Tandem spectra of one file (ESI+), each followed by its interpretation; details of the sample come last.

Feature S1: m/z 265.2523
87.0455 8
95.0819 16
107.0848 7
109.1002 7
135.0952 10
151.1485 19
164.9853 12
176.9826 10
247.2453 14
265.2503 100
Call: Ion formula probably C18H33O+. It comes off at 9.7 min.

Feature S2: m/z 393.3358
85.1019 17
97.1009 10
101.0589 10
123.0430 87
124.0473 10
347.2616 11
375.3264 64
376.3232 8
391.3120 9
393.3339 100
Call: Ion formula probably C25H45O3+. (p = 0.57). It comes off at 9.7 min.
Peaks:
  393.3339 = C25H45O3+ precursor
  123.0430 = C7H7O2+
  101.0589 = C5H9O2+
  97.1009 = C7H13+
Candidates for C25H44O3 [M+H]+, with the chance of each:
  0.10 CCCCCCCCC(O)C(CCC)CC(C)C(C)Cc1cc(O)ccc1O
  0.03 CCCCCCCCCC(CCC)CC(C)C(C)C(O)c1cc(O)ccc1O
  0.87 other

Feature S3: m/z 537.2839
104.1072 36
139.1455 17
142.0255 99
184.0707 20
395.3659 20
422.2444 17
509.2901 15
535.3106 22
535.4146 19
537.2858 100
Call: Ion formula probably C33H37N4O3+. This scan alone may not settle the call. It comes off at 9.7 min.

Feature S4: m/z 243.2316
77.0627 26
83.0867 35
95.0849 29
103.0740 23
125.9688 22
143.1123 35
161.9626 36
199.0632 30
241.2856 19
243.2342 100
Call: Ion formula probably C15H31O2+. It comes off at 9.6 min.

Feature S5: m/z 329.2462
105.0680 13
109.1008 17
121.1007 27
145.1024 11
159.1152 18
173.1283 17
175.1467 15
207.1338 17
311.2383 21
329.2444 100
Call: The ion is C22H33O2+. It comes off at 9.6 min.

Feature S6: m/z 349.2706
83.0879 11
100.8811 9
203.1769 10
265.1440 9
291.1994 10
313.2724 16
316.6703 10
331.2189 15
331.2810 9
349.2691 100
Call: Ion formula probably C20H38NaO3+. Another ion of the same compound would help confirm this. It comes off at 9.6 min.

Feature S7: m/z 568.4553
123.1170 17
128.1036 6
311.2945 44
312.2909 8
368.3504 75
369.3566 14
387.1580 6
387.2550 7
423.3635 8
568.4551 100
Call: Ion formula probably C33H62NO6+. (p = 0.59). It comes off at 9.7 min.
Peaks:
  568.4551 = C33H62NO6+ precursor
  368.3504 = C23H46NO2+
  123.1170 = C9H15+

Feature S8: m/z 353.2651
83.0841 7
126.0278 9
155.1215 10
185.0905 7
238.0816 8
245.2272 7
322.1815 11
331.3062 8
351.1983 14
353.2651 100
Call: Ion formula probably C19H38NaO4+. Another ion of the same compound would help confirm this. It comes off at 9.6 min.

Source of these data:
Sample origin: Mus musculus
Mass spectrometer: maXis
Study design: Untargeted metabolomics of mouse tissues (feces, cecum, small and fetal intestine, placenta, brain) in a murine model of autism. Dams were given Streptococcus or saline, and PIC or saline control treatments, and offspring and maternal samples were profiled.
Title: CalTech murine model autism study
